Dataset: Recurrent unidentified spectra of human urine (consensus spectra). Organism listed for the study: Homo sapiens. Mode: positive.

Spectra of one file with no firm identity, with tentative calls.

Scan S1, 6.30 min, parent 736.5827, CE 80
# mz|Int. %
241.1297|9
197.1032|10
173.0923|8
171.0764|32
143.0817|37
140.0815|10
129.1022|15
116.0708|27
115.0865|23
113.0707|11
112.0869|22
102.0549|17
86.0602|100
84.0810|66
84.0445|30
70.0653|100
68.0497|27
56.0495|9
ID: Small ions: 173.0923 C7H13N2O3+, 171.0764 C7H11N2O3+, 143.0817 C6H11N2O2+, 129.1022 C6H13N2O+, 116.0708 C5H10NO2+, 115.0865 C5H11N2O+, 113.0707 C5H9N2O+, 112.0869 C5H10N3+, 102.0549 C4H8NO2+, 86.0602 C4H8NO+, 84.0810 C5H10N+, 84.0445 C4H6NO+, 70.0653 C4H8N+, 68.0497 C4H6N+, 56.0495 C3H6N+.

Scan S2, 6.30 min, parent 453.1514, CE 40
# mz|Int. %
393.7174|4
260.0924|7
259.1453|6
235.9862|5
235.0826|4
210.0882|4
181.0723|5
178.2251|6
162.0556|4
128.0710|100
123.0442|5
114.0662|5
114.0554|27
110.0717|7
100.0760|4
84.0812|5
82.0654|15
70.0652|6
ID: Small ions: 128.0710 C6H10NO2+, 123.0442 C7H7O2+, 114.0554 C5H8NO2+, 110.0717 C5H8N3+, 82.0654 C5H8N+, 70.0652 C4H8N+. Ranked ion formulas (unconfirmed): C21H21N6O6+ (score 0.34, explains 88%).

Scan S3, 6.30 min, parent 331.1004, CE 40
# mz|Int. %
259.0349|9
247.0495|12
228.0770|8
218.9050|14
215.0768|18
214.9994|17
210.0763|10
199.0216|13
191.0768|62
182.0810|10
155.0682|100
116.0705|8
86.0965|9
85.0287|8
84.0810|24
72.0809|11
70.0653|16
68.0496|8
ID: Mass differences fit C6H8O6 to 155.0682. Small ions: 116.0705 C5H10NO2+, 86.0965 C5H12N+, 85.0287 C4H5O2+, 84.0810 C5H10N+, 72.0809 C4H10N+, 70.0653 C4H8N+, 68.0496 C4H6N+.

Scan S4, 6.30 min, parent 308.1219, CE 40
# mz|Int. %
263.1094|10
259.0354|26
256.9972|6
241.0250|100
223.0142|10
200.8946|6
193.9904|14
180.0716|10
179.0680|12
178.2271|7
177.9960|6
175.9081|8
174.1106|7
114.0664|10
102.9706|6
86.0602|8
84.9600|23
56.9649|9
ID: The ion is C12H19N3NaO5+. Another ion of the same compound would help confirm this. Much of the strong signal is not assigned to this ion.

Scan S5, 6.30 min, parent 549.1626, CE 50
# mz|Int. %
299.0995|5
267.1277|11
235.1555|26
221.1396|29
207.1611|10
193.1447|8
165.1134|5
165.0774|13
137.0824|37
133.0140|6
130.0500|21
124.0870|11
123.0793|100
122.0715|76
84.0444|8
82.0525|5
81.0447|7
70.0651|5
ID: Small ions: 165.1134 C8H13N4+, 137.0824 C6H9N4+, 130.0500 C5H8NO3+, 124.0870 C6H10N3+, 122.0715 C6H8N3+, 84.0444 C4H6NO+, 81.0447 C4H5N2+, 70.0651 C4H8N+. Ranked ion formulas (unconfirmed): C27H25N4O9+ (score 0.11, explains 92%).

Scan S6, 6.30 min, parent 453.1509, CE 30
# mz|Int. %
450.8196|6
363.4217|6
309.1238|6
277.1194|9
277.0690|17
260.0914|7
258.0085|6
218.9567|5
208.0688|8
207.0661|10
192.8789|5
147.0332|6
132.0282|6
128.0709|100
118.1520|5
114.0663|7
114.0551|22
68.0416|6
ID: Small ions: 128.0709 C6H10NO2+, 114.0663 C4H8N3O+, 114.0551 C5H8NO2+.

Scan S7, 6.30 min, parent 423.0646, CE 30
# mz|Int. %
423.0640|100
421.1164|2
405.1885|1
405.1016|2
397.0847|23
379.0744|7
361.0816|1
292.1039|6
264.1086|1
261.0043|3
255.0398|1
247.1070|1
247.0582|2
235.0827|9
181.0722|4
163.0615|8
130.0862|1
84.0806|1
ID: Mass differences fit CO2 to 379.0744. Small ions: 84.0806 C5H10N+.

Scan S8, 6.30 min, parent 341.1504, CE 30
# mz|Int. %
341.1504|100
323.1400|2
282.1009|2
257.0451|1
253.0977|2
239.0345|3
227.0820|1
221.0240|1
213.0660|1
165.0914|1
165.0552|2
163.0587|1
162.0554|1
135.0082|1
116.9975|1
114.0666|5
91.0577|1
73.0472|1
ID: Mass differences fit H2O to 323.1400. Small ions: 165.0914 C10H13O2+, 114.0666 C4H8N3O+.

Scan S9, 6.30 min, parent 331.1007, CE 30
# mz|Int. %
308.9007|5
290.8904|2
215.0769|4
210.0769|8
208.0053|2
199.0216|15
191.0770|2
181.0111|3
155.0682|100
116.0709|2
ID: Ion C12H20NaO9+, likely [M+Na]+ of C12H20O9; structure open. This scan alone may not settle the call. Confidence 0.93.
Annotated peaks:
  199.0216 C6H8NaO6+ (loss of C6H12O3)
  155.0682 C6H12NaO3+ (loss of C6H8O6)

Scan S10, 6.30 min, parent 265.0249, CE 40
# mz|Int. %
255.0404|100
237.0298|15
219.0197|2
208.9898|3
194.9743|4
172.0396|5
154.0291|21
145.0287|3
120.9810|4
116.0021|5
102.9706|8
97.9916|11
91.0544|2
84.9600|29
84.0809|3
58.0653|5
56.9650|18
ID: Mass differences fit CO to 237.0298. Small ions: 58.0653 C3H8N+.

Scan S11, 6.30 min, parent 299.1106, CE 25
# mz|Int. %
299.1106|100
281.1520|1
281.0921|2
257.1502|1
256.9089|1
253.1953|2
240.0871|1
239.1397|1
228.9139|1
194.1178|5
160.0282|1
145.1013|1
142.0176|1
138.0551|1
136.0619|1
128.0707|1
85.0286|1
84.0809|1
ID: Small ions: 145.1013 C11H13+, 138.0551 C7H8NO2+, 136.0619 C5H6N5+, 128.0707 C6H10NO2+, 85.0286 C4H5O2+, 84.0809 C5H10N+.

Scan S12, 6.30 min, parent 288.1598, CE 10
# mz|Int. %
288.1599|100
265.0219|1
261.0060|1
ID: Ion formula probably C17H22NO3+. This scan alone may not settle the call.

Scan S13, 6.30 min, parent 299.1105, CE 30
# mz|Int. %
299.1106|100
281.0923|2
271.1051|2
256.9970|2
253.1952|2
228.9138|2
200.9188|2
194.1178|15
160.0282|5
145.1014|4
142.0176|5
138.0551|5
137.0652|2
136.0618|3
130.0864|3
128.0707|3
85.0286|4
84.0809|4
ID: Small ions: 145.1014 C11H13+, 138.0551 C7H8NO2+, 136.0618 C5H6N5+, 130.0864 C6H12NO2+, 128.0707 C6H10NO2+, 85.0286 C4H5O2+, 84.0809 C5H10N+.

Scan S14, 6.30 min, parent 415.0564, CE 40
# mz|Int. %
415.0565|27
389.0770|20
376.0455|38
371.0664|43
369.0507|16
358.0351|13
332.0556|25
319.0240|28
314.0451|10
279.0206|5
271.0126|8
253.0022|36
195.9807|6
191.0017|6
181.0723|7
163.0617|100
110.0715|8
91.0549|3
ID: Mass differences fit CO2 to 371.0664, CH2O2 to 369.0507. Small ions: 110.0715 C5H8N3+. Ranked ion formulas (unconfirmed): C14H15N4O9S+ (score 0.13, explains 86%).

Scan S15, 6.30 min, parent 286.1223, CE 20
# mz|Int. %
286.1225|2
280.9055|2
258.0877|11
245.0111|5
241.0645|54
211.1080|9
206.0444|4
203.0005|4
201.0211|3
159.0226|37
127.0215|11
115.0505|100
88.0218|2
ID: Mass differences fit C2H7N to 241.0645. Ranked ion formulas (unconfirmed): C12H20N3O3S+ (score 0.67, explains 65%). The first would be C12H19N3O3S as [M+H]+. If C12H20N3O3S+: fragment formulas: 241.0645 C10H13N2O3S+, 211.1080 C10H15N2O3+, 159.0226 C5H7N2O2S+, 127.0215 C6H7OS+, 115.0505 C4H7N2O2+.

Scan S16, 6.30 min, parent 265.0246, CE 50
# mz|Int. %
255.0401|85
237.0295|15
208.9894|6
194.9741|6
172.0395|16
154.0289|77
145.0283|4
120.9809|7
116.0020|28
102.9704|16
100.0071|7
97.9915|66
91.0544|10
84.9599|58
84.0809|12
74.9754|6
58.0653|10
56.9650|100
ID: Mass differences fit CO to 237.0295, C6H12O6 to 84.9599. Small ions: 91.0544 C7H7+, 58.0653 C3H8N+.

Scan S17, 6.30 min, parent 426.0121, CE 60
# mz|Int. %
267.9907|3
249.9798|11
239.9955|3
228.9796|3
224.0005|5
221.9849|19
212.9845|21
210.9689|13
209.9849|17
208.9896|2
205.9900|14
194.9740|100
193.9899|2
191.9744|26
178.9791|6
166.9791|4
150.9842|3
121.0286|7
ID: Reads as inorganic or metal-containing ion. Confidence 0.80.

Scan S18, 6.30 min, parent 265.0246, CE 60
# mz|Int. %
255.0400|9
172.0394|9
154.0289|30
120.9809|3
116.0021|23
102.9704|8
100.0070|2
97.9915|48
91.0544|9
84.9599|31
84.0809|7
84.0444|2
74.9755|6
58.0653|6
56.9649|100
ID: Mass differences fit C6H12O6 to 84.9599. Small ions: 91.0544 C7H7+, 58.0653 C3H8N+.

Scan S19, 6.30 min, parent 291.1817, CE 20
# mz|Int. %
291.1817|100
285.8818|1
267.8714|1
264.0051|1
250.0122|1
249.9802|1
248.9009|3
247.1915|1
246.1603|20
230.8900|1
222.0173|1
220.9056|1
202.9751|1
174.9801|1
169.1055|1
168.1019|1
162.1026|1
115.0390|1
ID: Mass differences fit CH3NO to 246.1603. Small ions: 162.1026 C9H12N3+, 115.0390 C5H7O3+. Ranked ion formulas (unconfirmed): C15H23N4O2+ (score 0.12, explains 34%).

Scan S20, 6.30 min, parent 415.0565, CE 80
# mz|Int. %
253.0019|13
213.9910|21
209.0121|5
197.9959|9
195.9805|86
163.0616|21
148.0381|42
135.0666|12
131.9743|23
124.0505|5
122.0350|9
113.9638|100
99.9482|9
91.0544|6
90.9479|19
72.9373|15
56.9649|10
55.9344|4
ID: Small ions: 135.0666 C6H7N4+, 124.0505 C5H6N3O+, 122.0350 C5H4N3O+, 91.0544 C7H7+.

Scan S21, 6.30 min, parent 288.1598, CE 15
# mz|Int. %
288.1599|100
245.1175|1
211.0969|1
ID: Ion formula probably C17H22NO3+. This scan alone may not settle the call.

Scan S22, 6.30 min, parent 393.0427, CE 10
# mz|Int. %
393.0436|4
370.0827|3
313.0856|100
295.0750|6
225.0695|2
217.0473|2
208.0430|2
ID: Ion formula probably C13H17N2O8S2+. Confidence 0.69.
Ranked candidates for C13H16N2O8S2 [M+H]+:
  Epithienamycin E, CC(=O)NC=CSC1=C(C(=O)O)N2C(=O)C(C(C)OS(=O)(=O)O)C2C1 (0.15)
  CC(=O)NC=CSC1=C(C(=O)O)N2C(=O)C(CCOS(=O)(=O)O)C2C1 (0.04)
  none of these (0.81)
Annotated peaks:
  393.0436 C13H17N2O8S2+ (precursor)
  313.0856 C13H17N2O5S+ (loss of SO3)
  295.0750 C13H15N2O4S+ (loss of H2O4S)

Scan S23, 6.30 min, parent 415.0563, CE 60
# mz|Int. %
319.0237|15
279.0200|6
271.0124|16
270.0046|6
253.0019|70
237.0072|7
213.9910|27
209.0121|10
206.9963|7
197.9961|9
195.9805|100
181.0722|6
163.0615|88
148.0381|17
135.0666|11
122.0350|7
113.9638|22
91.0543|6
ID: Small ions: 135.0666 C6H7N4+, 122.0350 C5H4N3O+, 91.0543 C7H7+.

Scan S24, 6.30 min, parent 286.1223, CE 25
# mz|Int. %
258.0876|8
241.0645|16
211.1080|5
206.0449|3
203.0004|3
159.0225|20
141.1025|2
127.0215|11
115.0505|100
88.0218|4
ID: Ion formula probably C12H20N3O3S+. Confidence 0.52.
Annotated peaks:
  241.0645 C10H13N2O3S+ (loss of C2H7N)
  211.1080 C10H15N2O3+ (loss of C2H5NS)
  159.0225 C5H7N2O2S+ (loss of C7H13NO)
  127.0215 C6H7OS+ (loss of C6H13N3O2)
  115.0505 C4H7N2O2+ (loss of C8H13NOS)

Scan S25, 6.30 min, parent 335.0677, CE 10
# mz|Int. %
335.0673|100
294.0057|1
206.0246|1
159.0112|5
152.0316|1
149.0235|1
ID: Ion C13H16N2NaO5S+, likely [M+Na]+ of C13H16N2O5S; structure open. Confidence 0.71.
Ranked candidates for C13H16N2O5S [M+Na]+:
  Acetaminophen mercapturate, CC(=O)Nc1ccc(O)c(SCC(NC(C)=O)C(=O)O)c1 (0.36)
  none of these (0.64)
Annotated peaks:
  335.0673 C13H16N2NaO5S+ (precursor)
  206.0246 C8H9NNaO2S+ (loss of C5H7NO3)
  159.0112 C6H7O3S+ (loss of C7H9N2NaO2)
  152.0316 C5H7NNaO3+ (loss of C8H9NO2S)
  149.0235 C8H5O3+ (loss of C5H11N2NaO2S)
